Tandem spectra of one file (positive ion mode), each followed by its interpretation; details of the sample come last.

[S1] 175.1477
strong (>30%): 175.1476 [precursor]
medium (5-30%): 119.0851 [C9H11+ (loss of C4H8)] 133.1009 [C10H13+ (loss of C3H6)] 147.1163 [C11H15+ (loss of C2H4)] 169.0645
weak (<5%): 81.0697 [C6H9+ (loss of C7H10)] 91.0538 [C7H7+ (loss of C6H12)] 93.0694 [C7H9+ (loss of C6H10)] 95.0850 [C7H11+ (loss of C6H8)] 103.0542 [C8H7+ (loss of C5H12)] 105.0694 [C8H9+ (loss of C5H10)] 107.0851 [C8H11+ (loss of C5H8)] 127.0537 145.0641 147.0801 155.0486 157.1007 165.0691
Result: Ion formula probably C13H19+. Possibly formed in the source. RT = 8.3 min

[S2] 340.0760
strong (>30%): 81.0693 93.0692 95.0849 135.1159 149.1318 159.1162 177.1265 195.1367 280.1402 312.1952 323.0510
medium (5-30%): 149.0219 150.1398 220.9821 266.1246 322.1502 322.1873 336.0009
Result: Ranked ion formulas (unconfirmed): C16H19ClNO3S+, score 0.16. Small ions: 135.1159 C10H15+, 95.0849 C7H11+, 93.0692 C7H9+, 81.0693 C6H9+. RT = 8.5 min

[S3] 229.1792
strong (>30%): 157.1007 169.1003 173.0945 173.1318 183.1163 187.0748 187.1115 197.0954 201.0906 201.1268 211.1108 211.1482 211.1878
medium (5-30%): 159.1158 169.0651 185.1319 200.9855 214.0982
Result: Unknown. RT = 8.5 min

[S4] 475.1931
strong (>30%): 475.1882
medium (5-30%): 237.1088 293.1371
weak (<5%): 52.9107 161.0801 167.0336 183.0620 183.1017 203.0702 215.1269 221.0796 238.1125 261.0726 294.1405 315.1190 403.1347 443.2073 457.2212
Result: Ranked ion formulas (unconfirmed): C23H32NaO9+, score 0.23. RT = 8.6 min

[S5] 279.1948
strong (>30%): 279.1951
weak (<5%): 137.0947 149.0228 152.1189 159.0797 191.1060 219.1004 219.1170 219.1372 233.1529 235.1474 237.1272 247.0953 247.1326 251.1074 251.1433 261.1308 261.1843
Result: Ion formula probably C17H27O3+. RT = 8.7 min

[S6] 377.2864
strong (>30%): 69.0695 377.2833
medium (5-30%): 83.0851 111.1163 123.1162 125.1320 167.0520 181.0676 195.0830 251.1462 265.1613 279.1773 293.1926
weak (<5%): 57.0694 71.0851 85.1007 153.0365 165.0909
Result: Ranked ion formulas (unconfirmed): C24H41OS+, score 0.27. Small ions: 165.0909 C10H13O2+, 125.1320 C9H17+, 123.1162 C9H15+, 111.1163 C8H15+, 85.1007 C6H13+, 83.0851 C6H11+, 71.0851 C5H11+, 69.0695 C5H9+, 57.0694 C4H9+. RT = 8.7 min

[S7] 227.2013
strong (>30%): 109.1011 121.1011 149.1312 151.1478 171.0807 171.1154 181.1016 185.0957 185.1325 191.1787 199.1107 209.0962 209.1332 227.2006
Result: Likely formula C14H26O2 ([M+H]+, ion C14H27O2+). RT = 8.7 min

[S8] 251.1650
strong (>30%): 195.1010 [C11H15O3+ (loss of C4H8)] 251.1629 [precursor]
weak (<5%): 57.0695 [C4H9+] 139.0387 [C7H7O3+] 223.1121
Result: [M+H]+ of C15H22O3; best candidate, uncertain: 3,5-Di-Tert-Butyl-4-Hydroxybenzoic Acid, CC(C)(C)c1cc(C(=O)O)cc(C(C)(C)C)c1O. Class: Benzene and substituted derivatives. RT = 8.7 min.
Ranked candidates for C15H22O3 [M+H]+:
  3,5-Di-Tert-Butyl-4-Hydroxybenzoic Acid, CC(C)(C)c1cc(C(=O)O)cc(C(C)(C)C)c1O, p=57%
  not listed, p=43%

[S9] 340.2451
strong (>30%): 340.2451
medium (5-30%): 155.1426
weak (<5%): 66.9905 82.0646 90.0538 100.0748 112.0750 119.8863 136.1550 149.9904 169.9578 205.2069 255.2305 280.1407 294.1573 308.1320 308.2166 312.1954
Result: Small ions: 155.1426 C10H19O+, 112.0750 C6H10NO+, 82.0646 C5H8N+. RT = 8.8 min

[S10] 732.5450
strong (>30%): 59.0495 [C3H7O+] 117.0906 [C6H13O2+] 175.1324 [C9H19O3+]
medium (5-30%): 57.0339 [C3H5O+] 59.0465 99.0805 [C6H11O+] 101.0958 [C6H13O+] 115.0748 [C6H11O2+] 233.1757
weak (<5%): 79.9681 95.9828 111.9743 125.0473 172.9197 289.1986 295.0464 545.2216 565.7097
Result: [M+NH4]+ of C36H74O13, probably PPG (12), CC(O)COC(C)COC(C)COC(C)COC(C)COC(C)COC(C)COC(C)COC(C)COC(C)COC(C)COC(C)CO. Class: Organooxygen compounds. RT = 8.9 min.
Ranked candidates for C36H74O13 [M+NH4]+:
  PPG (12), CC(O)COC(C)COC(C)COC(C)COC(C)COC(C)COC(C)COC(C)COC(C)COC(C)COC(C)COC(C)CO, p=87%
  not listed, p=13%

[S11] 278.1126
strong (>30%): 278.1089 [precursor]
medium (5-30%): 83.0850 [C6H11+] 97.1006 [C7H13+] 163.1476 181.1584 198.1849 [C12H24NO+ (loss of HBr)]
weak (<5%): 81.0694 [C6H9+] 86.0594 [C4H8NO+] 95.0847 [C7H11+] 97.0639 [C6H9O+] 100.0751 [C5H10NO+] 107.0851 [C8H11+] 111.0796 [C7H11O+] 114.0908 [C6H12NO+] 121.1005 [C9H13+] 125.0950 [C8H13O+] 128.1068 [C7H14NO+] 182.0137
Result: Ion formula probably C12H25BrNO+. RT = 9.0 min.
Ranked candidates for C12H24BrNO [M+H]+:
  12-bromododecanamide, NC(=O)CCCCCCCCCCCBr, p=37%
  not listed, p=63%

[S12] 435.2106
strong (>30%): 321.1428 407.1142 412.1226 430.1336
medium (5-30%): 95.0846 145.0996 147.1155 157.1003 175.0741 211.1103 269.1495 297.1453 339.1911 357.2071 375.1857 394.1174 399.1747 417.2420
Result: The ion is C18H37NaO8P+. This scan alone may not settle the call. RT = 9.3 min

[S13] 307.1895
strong (>30%): 233.1527 [C15H21O2+ (loss of C3H6O2)] 307.1934
medium (5-30%): 177.0901 [C11H13O2+] 247.1683 [C16H23O2+ (loss of C2H4O2)] 251.1253 279.1957
weak (<5%): 121.1009 191.1066 219.1010 219.1734 223.1323 247.1111 275.1636 [C17H23O3+ (loss of CH4O)] 276.1143 279.1376 279.1718 289.1795 289.2149
Result: Ion formula probably C18H27O4+. RT = 9.3 min.
Ranked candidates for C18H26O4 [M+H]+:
  methyl 3-(3,5-ditert-butyl-4-hydroxyphenyl)-3-oxopropanoate, COC(=O)CC(=O)c1cc(C(C)(C)C)c(O)c(C(C)(C)C)c1, p=10%
  not listed, p=90%

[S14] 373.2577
strong (>30%): 111.0798 [C7H11O+] 143.0697 [C7H11O3+] 189.1116 [C9H17O4+] 285.1489 341.2106
medium (5-30%): 83.0852 [C6H11+] 121.1004 [C9H13+] 125.0592 [C7H9O2+] 129.0906 [C7H13O2+] 133.1001 [C10H13+] 175.0966 [C8H15O4+] 211.1695 253.1579 281.1544 285.1126 299.1642 313.1807 355.2643
Result: Ion formula probably C20H37O6+. RT = 10.1 min.
Ranked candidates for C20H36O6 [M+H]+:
  CCC(CC)COC(=O)C1OC1CCC(C)OC1OC(C)C(O)CC1C, p=20%
  not listed, p=80%

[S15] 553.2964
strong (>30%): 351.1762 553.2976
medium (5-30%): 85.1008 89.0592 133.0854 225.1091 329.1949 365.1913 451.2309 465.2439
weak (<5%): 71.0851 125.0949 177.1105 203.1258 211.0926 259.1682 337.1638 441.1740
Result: Small ions: 133.0854 C6H13O3+, 89.0592 C4H9O2+, 85.1008 C6H13+, 71.0851 C5H11+. RT = 10.1 min

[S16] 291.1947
strong (>30%): 249.1841 [C16H25O2+ (loss of C2H2O)] 291.1946 [precursor]
medium (5-30%): 250.1875
Result: The ion is C18H27O3+. This scan alone may not settle the call. RT = 10.2 min

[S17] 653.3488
strong (>30%): 451.2281 [C22H36NaO8+] 465.2439 [C23H38NaO8+] 653.3445 [precursor]
medium (5-30%): 87.1045 167.1040 [C8H16NaO2+] 214.8467 225.1098 228.1691 259.1693 276.1566 278.0235 285.9975 382.7359 404.2326 408.8419 479.2615 522.7650 558.3027 [C28H46O11+•]
Result: Likely formula C32H54O12 ([M+Na]+, ion C32H54NaO12+). This scan alone may not settle the call. RT = 10.2 min

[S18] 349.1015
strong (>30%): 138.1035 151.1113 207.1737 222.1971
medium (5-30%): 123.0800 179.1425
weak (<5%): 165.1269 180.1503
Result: Small ions: 151.1113 C10H15O+, 123.0800 C8H11O+. RT = 10.5 min

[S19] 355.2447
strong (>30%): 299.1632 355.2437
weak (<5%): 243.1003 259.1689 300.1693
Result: The ion is C18H36NaO5+. Another ion of the same compound would help confirm this. RT = 10.5 min

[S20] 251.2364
strong (>30%): 251.2361 [precursor]
medium (5-30%): 209.1164
weak (<5%): 81.0692 [C6H9+] 95.0845 [C7H11+] 109.1002 [C8H13+] 111.0803 [C7H11O+] 121.1001 [C9H13+] 123.1156 [C9H15+] 125.0956 [C8H13O+] 139.1109 [C9H15O+] 153.1271 [C10H17O+ (loss of C7H14)] 177.1259 181.1574 [C12H21O+ (loss of C5H10)] 195.1733 [C13H23O+ (loss of C4H8)] 205.1208 209.1887 [C14H25O+ (loss of C3H6)] 223.1103 233.2251 [C17H29+ (loss of H2O)]
Result: The ion is C17H31O+. RT = 10.8 min

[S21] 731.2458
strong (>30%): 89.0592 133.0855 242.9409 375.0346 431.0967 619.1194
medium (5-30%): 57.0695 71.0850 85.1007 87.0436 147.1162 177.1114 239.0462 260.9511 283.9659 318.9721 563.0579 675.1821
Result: Losses from the precursor: C4H8 to 675.1821. Small ions: 147.1162 C11H15+, 133.0855 C6H13O3+, 89.0592 C4H9O2+, 87.0436 C4H7O2+, 85.1007 C6H13+, 71.0850 C5H11+, 57.0695 C4H9+. RT = 11.0 min

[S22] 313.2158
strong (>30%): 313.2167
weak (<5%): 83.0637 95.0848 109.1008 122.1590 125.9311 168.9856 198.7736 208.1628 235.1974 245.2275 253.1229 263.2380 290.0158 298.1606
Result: Ion formula probably C21H29O2+. This scan alone may not settle the call. RT = 11.0 min

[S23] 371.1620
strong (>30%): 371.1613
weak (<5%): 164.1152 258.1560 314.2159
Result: Likely siloxane background ion. This scan alone may not settle the call. RT = 11.2 min

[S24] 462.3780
strong (>30%): 229.1424 [C12H21O4+]
medium (5-30%): 84.8638 93.0502 95.9607 98.9080 138.9780 160.1844 162.0077 175.9152 203.1289 [C13H17NO+•] 225.8453 257.7166 259.1537 261.7667 330.1504 441.7250
Result: Likely formula C25H48O6 ([M+NH4]+, ion C25H52NO6+). Class: Fatty Acyls. This scan alone may not settle the call. RT = 11.2 min

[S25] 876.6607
strong (>30%): 89.0592 [C4H9O2+] 133.0854 [C6H13O3+]
medium (5-30%): 83.0850 [C6H11+] 85.1005 [C6H13+] 87.0436 [C4H7O2+] 97.1007 [C7H13+] 107.0694 [C4H11O3+] 111.1160 [C8H15+] 117.0906 [C6H13O2+] 130.0852 131.0692 [C6H11O3+] 177.1113 [C8H17O4+]
weak (<5%): 113.1315 135.1002 148.9691 462.4506
Result: [M+NH4]+ of C44H90O15; a weak lead is CCCCCCCCCCCCCCCCOCCOCCOCCOCCOCCOCCOCCOCCOCCOCCOCCOCCOCCOCCO or something close to it. Class: Organooxygen compounds. RT = 11.2 min.
Ranked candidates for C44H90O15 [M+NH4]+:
  CCCCCCCCCCCCCCCCOCCOCCOCCOCCOCCOCCOCCOCCOCCOCCOCCOCCOCCOCCO, p=43%
  not listed, p=57%

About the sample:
Source given for the study: environmental samples
MS platform: Q Exactive
Material: deep seawater dissolved organic matter
Setting: GOSHIP cruise, Pacific, deep water (>500 m)
Title: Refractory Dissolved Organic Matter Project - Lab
Keywords: dissolved organic matter
